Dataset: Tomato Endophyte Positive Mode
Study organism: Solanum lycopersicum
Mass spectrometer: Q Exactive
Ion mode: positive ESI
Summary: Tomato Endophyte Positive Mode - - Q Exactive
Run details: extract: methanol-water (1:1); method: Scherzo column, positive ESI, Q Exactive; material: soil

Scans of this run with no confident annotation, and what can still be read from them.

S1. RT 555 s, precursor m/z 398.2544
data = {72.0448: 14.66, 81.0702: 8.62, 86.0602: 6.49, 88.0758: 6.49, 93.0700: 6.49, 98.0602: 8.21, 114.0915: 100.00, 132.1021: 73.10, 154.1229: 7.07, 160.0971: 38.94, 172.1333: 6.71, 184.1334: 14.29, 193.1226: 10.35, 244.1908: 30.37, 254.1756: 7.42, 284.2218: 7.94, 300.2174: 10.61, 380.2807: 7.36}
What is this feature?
Ion C21H36NO6+, likely [M+H]+ of C21H35NO6; structure open. Confidence 0.74.
Ranked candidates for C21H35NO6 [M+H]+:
- CC1CCC2C(C)C(OCCN3CCOCC3)OC3OC4(C)CCC1C32OO4: 0.10
- other: 0.90
Peak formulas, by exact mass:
- 72.0448 = C3H6NO+
- 81.0702 = C6H9+
- 86.0602 = C4H8NO+
- 88.0758 = C4H10NO+
- 93.0700 = C7H9+
- 98.0602 = C5H8NO+
- 114.0915 = C6H12NO+
- 132.1021 = C6H14NO2+
- 154.1229 = C9H16NO+
- 160.0971 = C7H14NO3+
- 172.1333 = C9H18NO2+
- 184.1334 = C10H18NO2+
- 193.1226 = C12H17O2+
- 244.1908 = C13H26NO3+ loss of C8H10O3
- 254.1756 = C14H24NO3+ loss of C7H12O3
- 284.2218 = C16H30NO3+ loss of C5H6O3
- 300.2174 = C16H30NO4+ loss of C5H6O2

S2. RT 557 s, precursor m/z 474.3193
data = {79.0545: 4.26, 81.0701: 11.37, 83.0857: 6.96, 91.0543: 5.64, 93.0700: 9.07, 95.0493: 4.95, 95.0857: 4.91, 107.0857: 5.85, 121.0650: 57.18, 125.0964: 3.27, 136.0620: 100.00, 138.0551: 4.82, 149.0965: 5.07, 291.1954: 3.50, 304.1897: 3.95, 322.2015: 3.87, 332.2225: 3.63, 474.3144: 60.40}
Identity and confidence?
Low-mass fragments fit 149.0965 C10H13O+, 121.0650 C8H9O+, 107.0857 C8H11+, 93.0700 C7H9+, 91.0543 C7H7+, 83.0857 C6H11+, 81.0701 C6H9+. No confident formula. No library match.

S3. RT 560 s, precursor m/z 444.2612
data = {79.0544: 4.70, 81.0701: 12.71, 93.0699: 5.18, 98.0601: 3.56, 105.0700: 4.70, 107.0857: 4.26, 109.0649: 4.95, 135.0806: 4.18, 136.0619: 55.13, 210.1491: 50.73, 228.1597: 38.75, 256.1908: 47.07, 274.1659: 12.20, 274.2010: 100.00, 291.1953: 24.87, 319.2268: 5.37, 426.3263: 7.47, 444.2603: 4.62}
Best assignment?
Low-mass fragments fit 136.0619 C5H6N5+, 93.0699 C7H9+, 81.0701 C6H9+. Commonly read as 136.0619 (protonated adenine), though other structures fit. Formula candidates: C23H34N5O4+ 0.11. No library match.
